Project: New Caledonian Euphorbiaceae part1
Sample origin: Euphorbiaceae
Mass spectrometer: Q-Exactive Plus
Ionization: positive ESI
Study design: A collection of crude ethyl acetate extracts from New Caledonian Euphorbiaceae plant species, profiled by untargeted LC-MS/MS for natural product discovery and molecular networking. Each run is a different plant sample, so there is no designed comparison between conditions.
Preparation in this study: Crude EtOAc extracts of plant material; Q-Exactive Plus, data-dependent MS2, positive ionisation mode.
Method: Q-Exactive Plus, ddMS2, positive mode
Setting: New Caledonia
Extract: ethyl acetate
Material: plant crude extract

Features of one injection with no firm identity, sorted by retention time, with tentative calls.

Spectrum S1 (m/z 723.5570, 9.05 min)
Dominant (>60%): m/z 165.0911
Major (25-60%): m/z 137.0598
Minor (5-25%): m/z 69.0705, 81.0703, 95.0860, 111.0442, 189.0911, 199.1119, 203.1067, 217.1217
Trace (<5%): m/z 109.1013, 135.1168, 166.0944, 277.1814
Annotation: Small ions: 111.0442 C6H7O2+, 95.0860 C7H11+, 81.0703 C6H9+, 69.0705 C5H9+.

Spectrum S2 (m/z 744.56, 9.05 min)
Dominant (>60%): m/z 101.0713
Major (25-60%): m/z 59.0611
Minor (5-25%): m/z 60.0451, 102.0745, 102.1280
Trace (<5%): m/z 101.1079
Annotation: Small ions: 102.1280 C6H16N+, 101.0713 C4H9N2O+, 60.0451 C2H6NO+, 59.0611 C2H7N2+.

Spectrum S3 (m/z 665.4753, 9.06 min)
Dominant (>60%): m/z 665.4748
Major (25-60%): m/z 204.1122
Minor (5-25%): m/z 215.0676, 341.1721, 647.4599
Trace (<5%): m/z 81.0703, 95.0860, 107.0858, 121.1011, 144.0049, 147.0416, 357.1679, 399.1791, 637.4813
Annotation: Small ions: 107.0858 C8H11+, 95.0860 C7H11+, 81.0703 C6H9+.

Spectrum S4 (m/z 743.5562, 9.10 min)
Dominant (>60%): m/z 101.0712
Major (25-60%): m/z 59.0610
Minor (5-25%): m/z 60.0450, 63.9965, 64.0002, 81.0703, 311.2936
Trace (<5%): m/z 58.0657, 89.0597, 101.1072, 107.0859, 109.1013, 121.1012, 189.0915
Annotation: Small ions: 101.0712 C4H9N2O+, 81.0703 C6H9+, 60.0450 C2H6NO+, 59.0610 C2H7N2+.

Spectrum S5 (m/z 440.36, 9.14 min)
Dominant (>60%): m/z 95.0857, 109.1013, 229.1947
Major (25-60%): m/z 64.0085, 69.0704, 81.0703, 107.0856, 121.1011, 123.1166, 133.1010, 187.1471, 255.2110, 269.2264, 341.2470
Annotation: Small ions: 123.1166 C9H15+, 109.1013 C8H13+, 107.0856 C8H11+, 95.0857 C7H11+, 81.0703 C6H9+, 69.0704 C5H9+.

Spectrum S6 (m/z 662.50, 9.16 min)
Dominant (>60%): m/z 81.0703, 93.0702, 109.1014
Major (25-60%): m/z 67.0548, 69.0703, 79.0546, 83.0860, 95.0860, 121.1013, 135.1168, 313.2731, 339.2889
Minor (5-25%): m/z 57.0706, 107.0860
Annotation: Small ions: 109.1014 C8H13+, 107.0860 C8H11+, 95.0860 C7H11+, 93.0702 C7H9+, 83.0860 C6H11+, 81.0703 C6H9+, 79.0546 C6H7+, 69.0703 C5H9+, 67.0548 C5H7+, 57.0706 C4H9+.

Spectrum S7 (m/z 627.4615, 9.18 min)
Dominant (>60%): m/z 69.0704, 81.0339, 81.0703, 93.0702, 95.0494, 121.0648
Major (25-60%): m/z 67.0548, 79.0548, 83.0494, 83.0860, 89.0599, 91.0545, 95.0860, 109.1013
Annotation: Small ions: 109.1013 C8H13+, 95.0860 C7H11+, 95.0494 C6H7O+, 93.0702 C7H9+, 91.0545 C7H7+, 89.0599 C4H9O2+, 83.0860 C6H11+, 83.0494 C5H7O+, 81.0703 C6H9+, 81.0339 C5H5O+, 79.0548 C6H7+, 69.0704 C5H9+, 67.0548 C5H7+. Often a marker: 91.0545 (benzyl or tropylium), 89.0599 (polyethylene glycol unit); isomers are possible.

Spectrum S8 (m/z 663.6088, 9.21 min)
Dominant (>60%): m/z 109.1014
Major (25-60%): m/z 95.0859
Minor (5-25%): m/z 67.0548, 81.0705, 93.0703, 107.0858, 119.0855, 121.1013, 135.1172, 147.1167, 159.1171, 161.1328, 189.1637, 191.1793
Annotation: Small ions: 161.1328 C12H17+, 159.1171 C12H15+, 119.0855 C9H11+, 109.1014 C8H13+, 107.0858 C8H11+, 95.0859 C7H11+, 93.0703 C7H9+, 81.0705 C6H9+, 67.0548 C5H7+.

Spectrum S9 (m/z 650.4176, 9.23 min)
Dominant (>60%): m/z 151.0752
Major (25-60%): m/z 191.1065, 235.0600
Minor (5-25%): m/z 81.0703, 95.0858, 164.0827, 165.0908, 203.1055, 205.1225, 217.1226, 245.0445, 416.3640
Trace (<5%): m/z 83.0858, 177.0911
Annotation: Small ions: 95.0858 C7H11+, 81.0703 C6H9+.

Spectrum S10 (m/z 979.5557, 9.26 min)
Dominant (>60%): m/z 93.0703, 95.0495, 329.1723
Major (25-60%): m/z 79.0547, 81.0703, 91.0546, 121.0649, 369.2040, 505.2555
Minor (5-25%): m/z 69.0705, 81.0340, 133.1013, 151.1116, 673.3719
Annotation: Small ions: 121.0649 C8H9O+, 95.0495 C6H7O+, 93.0703 C7H9+, 91.0546 C7H7+, 81.0703 C6H9+, 81.0340 C5H5O+, 79.0547 C6H7+, 69.0705 C5H9+. Often a marker: 91.0546 (benzyl or tropylium); isomers are possible.

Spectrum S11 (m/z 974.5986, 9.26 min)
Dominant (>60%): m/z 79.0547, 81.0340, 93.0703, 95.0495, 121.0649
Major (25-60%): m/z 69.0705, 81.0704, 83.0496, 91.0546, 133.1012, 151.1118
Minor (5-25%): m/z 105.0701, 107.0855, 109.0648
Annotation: Small ions: 151.1118 C10H15O+, 121.0649 C8H9O+, 109.0648 C7H9O+, 107.0855 C8H11+, 105.0701 C8H9+, 95.0495 C6H7O+, 93.0703 C7H9+, 91.0546 C7H7+, 83.0496 C5H7O+, 81.0704 C6H9+, 81.0340 C5H5O+, 79.0547 C6H7+, 69.0705 C5H9+. Often a marker: 91.0546 (benzyl or tropylium); isomers are possible.

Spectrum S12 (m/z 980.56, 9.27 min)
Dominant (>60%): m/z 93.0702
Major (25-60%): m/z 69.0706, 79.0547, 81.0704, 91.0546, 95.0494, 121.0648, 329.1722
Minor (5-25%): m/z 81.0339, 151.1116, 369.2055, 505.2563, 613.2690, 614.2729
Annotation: Small ions: 121.0648 C8H9O+, 95.0494 C6H7O+, 93.0702 C7H9+, 91.0546 C7H7+, 81.0704 C6H9+, 81.0339 C5H5O+, 79.0547 C6H7+, 69.0706 C5H9+. Often a marker: 91.0546 (benzyl or tropylium); isomers are possible.

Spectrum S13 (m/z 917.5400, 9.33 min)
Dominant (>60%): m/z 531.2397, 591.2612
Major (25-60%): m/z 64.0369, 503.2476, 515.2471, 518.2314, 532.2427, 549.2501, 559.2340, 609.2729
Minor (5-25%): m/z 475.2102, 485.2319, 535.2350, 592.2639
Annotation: Unassigned.

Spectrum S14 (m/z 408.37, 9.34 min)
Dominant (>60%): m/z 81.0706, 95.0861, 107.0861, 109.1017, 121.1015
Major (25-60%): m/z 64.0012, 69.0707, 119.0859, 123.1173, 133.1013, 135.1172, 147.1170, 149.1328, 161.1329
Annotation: The ion is C30H47+. The selected precursor is its M+1 isotope peak. Confidence 0.91.

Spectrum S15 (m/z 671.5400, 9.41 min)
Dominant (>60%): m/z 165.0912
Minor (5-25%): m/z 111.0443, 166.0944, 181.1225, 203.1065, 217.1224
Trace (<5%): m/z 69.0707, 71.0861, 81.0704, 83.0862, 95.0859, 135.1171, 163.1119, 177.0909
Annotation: Small ions: 111.0443 C6H7O2+.

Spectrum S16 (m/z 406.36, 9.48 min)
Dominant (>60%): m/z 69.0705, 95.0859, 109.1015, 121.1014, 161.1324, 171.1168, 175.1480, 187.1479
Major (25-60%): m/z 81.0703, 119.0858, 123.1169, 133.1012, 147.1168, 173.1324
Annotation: Small ions: 173.1324 C13H17+, 171.1168 C13H15+, 161.1324 C12H17+, 123.1169 C9H15+, 119.0858 C9H11+, 109.1015 C8H13+, 95.0859 C7H11+, 81.0703 C6H9+, 69.0705 C5H9+.

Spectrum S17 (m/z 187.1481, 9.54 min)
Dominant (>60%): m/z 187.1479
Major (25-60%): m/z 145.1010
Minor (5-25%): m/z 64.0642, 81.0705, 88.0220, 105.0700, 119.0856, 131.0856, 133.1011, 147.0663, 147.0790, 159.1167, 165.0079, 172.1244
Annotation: Small ions: 159.1167 C12H15+, 131.0856 C10H11+, 119.0856 C9H11+, 105.0700 C8H9+, 81.0705 C6H9+.

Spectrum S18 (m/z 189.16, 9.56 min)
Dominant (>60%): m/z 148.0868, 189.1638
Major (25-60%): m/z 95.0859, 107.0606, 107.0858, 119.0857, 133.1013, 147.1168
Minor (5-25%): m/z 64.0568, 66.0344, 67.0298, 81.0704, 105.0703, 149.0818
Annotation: Small ions: 95.0859 C7H11+, 81.0704 C6H9+.

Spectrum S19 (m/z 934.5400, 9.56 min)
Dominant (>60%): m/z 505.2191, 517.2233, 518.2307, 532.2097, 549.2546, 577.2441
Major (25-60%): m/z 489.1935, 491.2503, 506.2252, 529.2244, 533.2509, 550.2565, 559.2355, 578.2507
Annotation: No annotation.

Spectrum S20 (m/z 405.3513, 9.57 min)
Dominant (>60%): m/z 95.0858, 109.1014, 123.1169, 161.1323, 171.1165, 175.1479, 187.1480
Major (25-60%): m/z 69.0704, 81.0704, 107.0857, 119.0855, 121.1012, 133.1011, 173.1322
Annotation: Small ions: 173.1322 C13H17+, 171.1165 C13H15+, 161.1323 C12H17+, 123.1169 C9H15+, 119.0855 C9H11+, 109.1014 C8H13+, 107.0857 C8H11+, 95.0858 C7H11+, 81.0704 C6H9+, 69.0704 C5H9+.

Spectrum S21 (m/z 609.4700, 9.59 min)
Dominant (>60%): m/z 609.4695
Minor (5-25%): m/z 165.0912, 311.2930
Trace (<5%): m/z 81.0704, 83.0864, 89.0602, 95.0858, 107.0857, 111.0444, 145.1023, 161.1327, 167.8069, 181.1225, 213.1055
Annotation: Small ions: 161.1327 C12H17+, 111.0444 C6H7O2+, 107.0857 C8H11+, 95.0858 C7H11+, 89.0602 C4H9O2+, 81.0704 C6H9+.

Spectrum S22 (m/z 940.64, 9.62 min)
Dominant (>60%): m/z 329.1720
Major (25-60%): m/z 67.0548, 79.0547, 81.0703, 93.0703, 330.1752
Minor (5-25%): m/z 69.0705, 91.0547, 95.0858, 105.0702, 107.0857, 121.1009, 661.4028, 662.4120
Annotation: Small ions: 107.0857 C8H11+, 105.0702 C8H9+, 95.0858 C7H11+, 93.0703 C7H9+, 91.0547 C7H7+, 81.0703 C6H9+, 79.0547 C6H7+, 69.0705 C5H9+, 67.0548 C5H7+. Often a marker: 91.0547 (benzyl or tropylium); isomers are possible.

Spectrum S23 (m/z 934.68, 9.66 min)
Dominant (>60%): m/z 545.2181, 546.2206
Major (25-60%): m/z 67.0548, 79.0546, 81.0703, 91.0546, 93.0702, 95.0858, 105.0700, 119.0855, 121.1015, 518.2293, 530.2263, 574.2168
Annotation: Small ions: 119.0855 C9H11+, 105.0700 C8H9+, 95.0858 C7H11+, 93.0702 C7H9+, 91.0546 C7H7+, 81.0703 C6H9+, 79.0546 C6H7+, 67.0548 C5H7+. Often a marker: 91.0546 (benzyl or tropylium); isomers are possible.

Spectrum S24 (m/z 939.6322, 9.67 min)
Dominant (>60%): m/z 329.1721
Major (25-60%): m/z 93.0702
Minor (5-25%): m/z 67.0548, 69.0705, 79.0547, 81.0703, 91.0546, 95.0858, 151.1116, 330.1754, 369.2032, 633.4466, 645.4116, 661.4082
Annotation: Small ions: 95.0858 C7H11+, 93.0702 C7H9+, 91.0546 C7H7+, 81.0703 C6H9+, 79.0547 C6H7+, 69.0705 C5H9+, 67.0548 C5H7+.

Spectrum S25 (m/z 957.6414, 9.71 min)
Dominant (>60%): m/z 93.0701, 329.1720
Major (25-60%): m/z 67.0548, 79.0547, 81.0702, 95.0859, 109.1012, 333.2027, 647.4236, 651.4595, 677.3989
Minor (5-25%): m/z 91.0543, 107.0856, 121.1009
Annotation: Small ions: 109.1012 C8H13+, 107.0856 C8H11+, 95.0859 C7H11+, 93.0701 C7H9+, 91.0543 C7H7+, 81.0702 C6H9+, 79.0547 C6H7+, 67.0548 C5H7+. Often a marker: 91.0543 (benzyl or tropylium); isomers are possible.

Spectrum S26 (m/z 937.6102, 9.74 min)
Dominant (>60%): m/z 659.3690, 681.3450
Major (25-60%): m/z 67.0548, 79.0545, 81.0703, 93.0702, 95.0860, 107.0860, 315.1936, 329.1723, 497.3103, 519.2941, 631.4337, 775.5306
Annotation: Small ions: 107.0860 C8H11+, 95.0860 C7H11+, 93.0702 C7H9+, 81.0703 C6H9+, 79.0545 C6H7+, 67.0548 C5H7+.

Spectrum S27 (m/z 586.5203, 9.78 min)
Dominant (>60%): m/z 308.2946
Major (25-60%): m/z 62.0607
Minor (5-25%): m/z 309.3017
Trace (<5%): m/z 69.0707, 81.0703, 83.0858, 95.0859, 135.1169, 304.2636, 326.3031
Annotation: Small ions: 62.0607 C2H8NO+.

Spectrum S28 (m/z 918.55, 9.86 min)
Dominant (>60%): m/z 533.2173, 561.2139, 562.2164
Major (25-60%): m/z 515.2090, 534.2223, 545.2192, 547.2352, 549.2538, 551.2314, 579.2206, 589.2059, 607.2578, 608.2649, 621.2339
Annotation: Ion C55H73N4O8+, likely [M+H]+ of C55H72N4O8; structure open. The selected precursor is its M+1 isotope peak. Confidence 0.73.

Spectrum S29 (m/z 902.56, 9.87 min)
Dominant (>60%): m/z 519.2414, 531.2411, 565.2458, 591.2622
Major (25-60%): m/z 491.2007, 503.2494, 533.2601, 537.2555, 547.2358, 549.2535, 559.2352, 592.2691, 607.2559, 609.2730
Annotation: No annotation.
